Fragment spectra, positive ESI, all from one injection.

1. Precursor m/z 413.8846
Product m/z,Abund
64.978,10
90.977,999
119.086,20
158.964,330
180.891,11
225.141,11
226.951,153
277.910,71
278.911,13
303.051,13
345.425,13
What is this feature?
Likely inorganic or metal-containing ion. (p = 0.80). RT 497 s.

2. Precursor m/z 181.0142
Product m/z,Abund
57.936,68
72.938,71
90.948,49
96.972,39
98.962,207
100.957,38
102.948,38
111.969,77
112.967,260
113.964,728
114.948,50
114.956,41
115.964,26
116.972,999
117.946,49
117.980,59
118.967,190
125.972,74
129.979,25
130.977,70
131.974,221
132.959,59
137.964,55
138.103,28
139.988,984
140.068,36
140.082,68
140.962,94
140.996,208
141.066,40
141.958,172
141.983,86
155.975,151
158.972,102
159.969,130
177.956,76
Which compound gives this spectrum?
Likely inorganic or metal-containing ion. (p = 0.80). RT 495 s.

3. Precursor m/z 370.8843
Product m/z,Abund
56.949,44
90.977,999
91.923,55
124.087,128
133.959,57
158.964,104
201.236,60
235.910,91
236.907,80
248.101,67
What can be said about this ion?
Likely inorganic or metal-containing ion. (p = 0.80). RT 496 s.

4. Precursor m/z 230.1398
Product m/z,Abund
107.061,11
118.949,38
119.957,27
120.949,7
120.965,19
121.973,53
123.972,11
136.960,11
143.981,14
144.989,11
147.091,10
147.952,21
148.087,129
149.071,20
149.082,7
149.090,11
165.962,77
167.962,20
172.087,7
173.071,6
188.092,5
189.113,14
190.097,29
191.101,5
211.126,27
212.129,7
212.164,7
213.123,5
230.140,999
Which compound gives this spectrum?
Composition C12H16N5+; not identified further. This scan alone may not settle the call. RT 494 s.

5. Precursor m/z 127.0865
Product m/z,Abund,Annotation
58.066,100,C3H8N+
59.061,999,C2H7N2+
60.045,60,C2H6NO+
60.064,26,
68.050,248,C4H6N+
69.034,205,C4H5O+
69.045,29,
69.053,27,
69.070,25,
70.066,588,C4H8N+
72.081,21,
81.045,58,C4H5N2+
82.066,83,C5H8N+
83.061,69,C4H7N2+
84.045,42,C4H6NO+
84.056,45,
84.081,93,C5H10N+
85.040,84,C3H5N2O+
85.048,51,
85.051,31,
85.076,773,C4H9N2+
86.061,168,C4H8NO+
86.072,37,
86.080,22,
86.097,116,
87.056,41,C3H7N2O+
87.092,60,
98.072,21,
99.092,33,
100.087,40,
109.076,210,C6H9N2+
110.060,87,C6H8NO+
110.071,56,
111.055,97,C5H7N2O+
111.092,358,
127.087,979,C6H11N2O+ (precursor)
Annotation?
Ion C6H11N2O+, likely [M+H]+ of C6H10N2O; structure open. (p = 0.85). RT 496 s.

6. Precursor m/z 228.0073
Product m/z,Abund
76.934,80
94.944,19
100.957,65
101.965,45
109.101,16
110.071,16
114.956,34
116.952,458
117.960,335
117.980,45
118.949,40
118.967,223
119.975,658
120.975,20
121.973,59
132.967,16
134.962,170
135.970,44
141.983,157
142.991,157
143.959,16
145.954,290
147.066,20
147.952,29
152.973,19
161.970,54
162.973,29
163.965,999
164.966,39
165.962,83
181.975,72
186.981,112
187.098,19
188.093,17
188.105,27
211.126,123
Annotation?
Likely inorganic or metal-containing ion. (p = 0.80). RT 493 s.

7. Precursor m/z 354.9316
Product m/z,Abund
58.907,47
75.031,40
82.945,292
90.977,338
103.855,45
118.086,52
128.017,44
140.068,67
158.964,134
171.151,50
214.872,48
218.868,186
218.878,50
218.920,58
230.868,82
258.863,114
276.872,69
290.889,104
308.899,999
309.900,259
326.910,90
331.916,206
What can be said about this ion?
Likely inorganic or metal-containing ion. (p = 0.80). RT 496 s.

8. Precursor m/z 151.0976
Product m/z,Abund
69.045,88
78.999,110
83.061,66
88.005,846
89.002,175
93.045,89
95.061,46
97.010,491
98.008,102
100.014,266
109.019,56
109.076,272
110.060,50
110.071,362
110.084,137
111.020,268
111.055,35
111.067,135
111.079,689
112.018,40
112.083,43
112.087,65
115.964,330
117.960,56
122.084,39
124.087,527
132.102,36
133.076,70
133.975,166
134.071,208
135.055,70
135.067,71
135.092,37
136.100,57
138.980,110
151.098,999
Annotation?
Composition C7H11N4+; not identified further. This scan alone may not settle the call. RT 496 s.

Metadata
Source: Homo sapiens
MS platform: Q Exactive
Sample: material: blood plasma
Title: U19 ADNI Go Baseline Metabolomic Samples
